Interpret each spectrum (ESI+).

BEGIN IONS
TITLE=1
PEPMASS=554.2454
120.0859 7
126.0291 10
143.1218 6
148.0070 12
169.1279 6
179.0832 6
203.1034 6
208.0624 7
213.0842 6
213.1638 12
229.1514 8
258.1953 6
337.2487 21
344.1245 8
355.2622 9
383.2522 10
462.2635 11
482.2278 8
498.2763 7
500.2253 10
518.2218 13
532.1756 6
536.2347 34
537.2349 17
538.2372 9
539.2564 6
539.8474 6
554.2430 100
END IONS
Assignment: Precursor loses H2O to 536.2347. Retention time: 4.4 min.

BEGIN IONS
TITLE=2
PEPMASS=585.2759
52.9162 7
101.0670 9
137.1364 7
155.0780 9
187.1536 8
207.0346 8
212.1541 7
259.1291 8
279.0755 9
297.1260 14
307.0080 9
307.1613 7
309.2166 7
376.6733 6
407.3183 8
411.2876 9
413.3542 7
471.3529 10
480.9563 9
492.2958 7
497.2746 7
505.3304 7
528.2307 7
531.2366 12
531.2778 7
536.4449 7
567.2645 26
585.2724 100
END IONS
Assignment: Precursor loses H2O to 567.2645. Ranked ion formulas (unconfirmed): C29H42N2NaO9+, score 0.54. Top candidate: [M+Na]+ of C29H42N2O9. Assuming C29H42N2NaO9+: fragments: 567.2645 C29H40N2NaO8+, 492.2958 C27H42NO7+, 307.1613 C14H24N2NaO4+, 307.0080 C13H7O9+. Retention time: 5.5 min.

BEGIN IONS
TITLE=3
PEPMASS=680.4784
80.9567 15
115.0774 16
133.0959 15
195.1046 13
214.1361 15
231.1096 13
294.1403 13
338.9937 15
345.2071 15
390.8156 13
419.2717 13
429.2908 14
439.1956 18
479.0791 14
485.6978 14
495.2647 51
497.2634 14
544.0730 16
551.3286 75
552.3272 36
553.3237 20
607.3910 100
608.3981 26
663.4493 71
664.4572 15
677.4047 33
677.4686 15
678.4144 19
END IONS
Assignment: Likely Tris(2,4-di-tert-butylphenyl)phosphate, CC(C)(C)c1ccc(OP(=O)(Oc2ccc(C(C)(C)C)cc2C(C)(C)C)Oc2ccc(C(C)(C)C)cc2C(C)(C)C)c(C(C)(C)C)c1 (C42H63O4P, [M+NH4]+). Retention time: 10.0 min.

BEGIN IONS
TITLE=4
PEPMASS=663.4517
87.0511 11
90.9833 9
107.9771 11
123.9481 10
203.1306 13
215.1671 10
225.1949 9
265.0762 9
281.2448 10
356.8302 9
395.6801 9
421.2155 9
439.1998 40
440.2064 19
441.2232 10
495.2628 98 C30H40O4P+
496.2670 25
497.2632 24
497.3013 9
531.3878 9
551.3254 100 C34H48O4P+
552.3298 64
607.3881 84 C38H56O4P+ (loss of C4H8)
608.3943 39
608.4982 10
661.4349 14
661.9473 18
663.4520 18 precursor
END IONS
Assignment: [M+H]+ of C42H63O4P; a weak lead is Tris(2,4-di-tert-butylphenyl)phosphate, CC(C)(C)c1ccc(OP(=O)(Oc2ccc(C(C)(C)C)cc2C(C)(C)C)Oc2ccc(C(C)(C)C)cc2C(C)(C)C)c(C(C)(C)C)c1 or something close to it. Likely class: Organic phosphoric acids and derivatives. Confidence 0.59. Retention time: 10.1 min.
Ranked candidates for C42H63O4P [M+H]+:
  Tris(2,4-di-tert-butylphenyl)phosphate, CC(C)(C)c1ccc(OP(=O)(Oc2ccc(C(C)(C)C)cc2C(C)(C)C)Oc2ccc(C(C)(C)C)cc2C(C)(C)C)c(C(C)(C)C)c1 (21%)
  tris(2,6-ditert-butylphenyl) phosphate, CC(C)(C)c1cccc(C(C)(C)C)c1OP(=O)(Oc1c(C(C)(C)C)cccc1C(C)(C)C)Oc1c(C(C)(C)C)cccc1C(C)(C)C (5%)
  tris(2,5-ditert-butylphenyl) phosphate, CC(C)(C)c1ccc(C(C)(C)C)c(OP(=O)(Oc2cc(C(C)(C)C)ccc2C(C)(C)C)Oc2cc(C(C)(C)C)ccc2C(C)(C)C)c1 (3%)
  not listed (71%)

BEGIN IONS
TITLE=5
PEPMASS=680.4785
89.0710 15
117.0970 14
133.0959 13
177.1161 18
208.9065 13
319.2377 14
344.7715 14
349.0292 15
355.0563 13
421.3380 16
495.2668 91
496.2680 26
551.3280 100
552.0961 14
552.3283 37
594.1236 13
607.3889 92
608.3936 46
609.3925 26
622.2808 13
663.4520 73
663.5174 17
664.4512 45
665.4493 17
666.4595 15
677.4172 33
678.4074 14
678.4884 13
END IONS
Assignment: Tentative composition C42H67NO4P+. Retention time: 10.1 min.

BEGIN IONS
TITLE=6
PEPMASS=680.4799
117.1037 6
201.0498 4
236.1721 5
285.8143 4
421.2272 4
439.2031 19 C26H32O4P+
482.1614 5
488.9727 5
495.2668 66 C30H40O4P+
496.2691 27
497.2743 15
551.3278 82 C34H48O4P+
552.3287 53
553.3332 11
555.8919 5
607.3901 100 C38H56O4P+ (loss of C4H11N)
607.4681 8
608.3959 50
609.2845 5
609.3973 21
611.6813 5
663.4529 38 C42H64O4P+ (loss of NH3)
664.4592 25 C42H65O4P+•
664.5146 9
665.4616 14
677.4147 11
678.4075 5
678.4703 6
END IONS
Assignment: Tentative composition C42H67NO4P+. Likely class: Organic phosphoric acids and derivatives. Confidence 0.86. Retention time: 10.2 min.

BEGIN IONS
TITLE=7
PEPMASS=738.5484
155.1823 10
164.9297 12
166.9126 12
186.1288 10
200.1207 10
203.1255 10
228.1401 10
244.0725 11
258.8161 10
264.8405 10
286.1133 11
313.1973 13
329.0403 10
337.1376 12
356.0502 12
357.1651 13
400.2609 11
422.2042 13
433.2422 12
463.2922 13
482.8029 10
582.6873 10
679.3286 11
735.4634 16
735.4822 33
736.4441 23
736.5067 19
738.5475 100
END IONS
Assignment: Ion formula C40H77NNaO9+; adduct and structure open. This ion alone may not settle the call. Retention time: 10.8 min.

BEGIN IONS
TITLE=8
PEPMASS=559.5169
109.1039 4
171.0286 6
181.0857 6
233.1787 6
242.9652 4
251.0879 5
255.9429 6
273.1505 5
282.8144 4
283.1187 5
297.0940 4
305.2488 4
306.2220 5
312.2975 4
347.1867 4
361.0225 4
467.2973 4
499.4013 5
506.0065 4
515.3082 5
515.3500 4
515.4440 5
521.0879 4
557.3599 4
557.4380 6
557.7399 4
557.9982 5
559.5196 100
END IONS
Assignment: Tentative composition C34H68N2NaO2+. This ion alone may not settle the call. Retention time: 10.8 min.

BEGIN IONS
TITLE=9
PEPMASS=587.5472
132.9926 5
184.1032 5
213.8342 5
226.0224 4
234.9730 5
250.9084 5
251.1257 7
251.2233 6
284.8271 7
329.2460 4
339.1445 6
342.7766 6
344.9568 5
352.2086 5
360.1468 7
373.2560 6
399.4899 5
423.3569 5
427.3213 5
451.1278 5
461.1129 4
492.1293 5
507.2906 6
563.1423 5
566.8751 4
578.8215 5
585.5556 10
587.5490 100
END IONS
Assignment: Tentative composition C36H72N2NaO2+. This ion alone may not settle the call. Retention time: 11.0 min.

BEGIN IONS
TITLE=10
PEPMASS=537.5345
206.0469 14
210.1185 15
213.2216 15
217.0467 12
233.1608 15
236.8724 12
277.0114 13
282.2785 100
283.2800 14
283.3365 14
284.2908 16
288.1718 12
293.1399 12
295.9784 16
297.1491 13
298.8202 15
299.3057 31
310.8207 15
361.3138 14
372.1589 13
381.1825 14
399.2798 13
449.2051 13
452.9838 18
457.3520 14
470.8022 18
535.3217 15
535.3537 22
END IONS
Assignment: Tentative composition C34H69N2O2+. Much of the strong signal is not assigned to this ion. Retention time: 11.0 min.

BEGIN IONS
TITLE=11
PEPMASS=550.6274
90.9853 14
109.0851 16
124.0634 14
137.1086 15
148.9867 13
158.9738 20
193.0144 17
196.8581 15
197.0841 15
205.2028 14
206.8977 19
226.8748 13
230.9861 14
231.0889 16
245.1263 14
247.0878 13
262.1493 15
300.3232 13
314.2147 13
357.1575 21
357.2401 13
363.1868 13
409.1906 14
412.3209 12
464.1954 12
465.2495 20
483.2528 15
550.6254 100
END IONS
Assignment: Tentative composition C38H80N+. This scan alone may not settle the call. Much of the strong signal is not assigned to this ion. Retention time: 11.7 min.

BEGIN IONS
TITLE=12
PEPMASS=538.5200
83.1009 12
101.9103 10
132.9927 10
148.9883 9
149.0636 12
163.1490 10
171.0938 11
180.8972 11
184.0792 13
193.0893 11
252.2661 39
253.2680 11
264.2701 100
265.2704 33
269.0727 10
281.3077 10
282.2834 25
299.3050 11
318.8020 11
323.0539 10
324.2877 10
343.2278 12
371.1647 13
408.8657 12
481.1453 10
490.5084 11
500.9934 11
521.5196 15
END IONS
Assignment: Probably Cer 34:1;O2, C34H67NO3, as [M+H]+. Much of the strong signal is not assigned to this ion. Retention time: 12.7 min.

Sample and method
Organism or sample type: Mus musculus
Mass spectrometer: maXis
Sex: female
Extract: ethanol-water (9:1)
Health: healthy
Method: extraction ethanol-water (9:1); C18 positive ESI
Genotype: germ free
Dataset: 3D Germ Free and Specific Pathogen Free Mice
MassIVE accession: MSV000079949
